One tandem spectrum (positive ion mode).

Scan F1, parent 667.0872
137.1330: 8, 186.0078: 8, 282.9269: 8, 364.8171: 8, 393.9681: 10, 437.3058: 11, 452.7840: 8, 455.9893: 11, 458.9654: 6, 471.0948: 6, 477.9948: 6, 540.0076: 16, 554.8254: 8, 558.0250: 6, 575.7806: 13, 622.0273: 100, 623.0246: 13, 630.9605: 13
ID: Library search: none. No formula scored well. Neutral losses: C2H7N to 622.0273. Small ions: 137.1330 C10H17+. Observed at 98 s.

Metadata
MS platform: maXis
Study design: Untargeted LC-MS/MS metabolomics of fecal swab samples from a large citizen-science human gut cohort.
Run type: blank
Data set: AmericanGut3K dataset
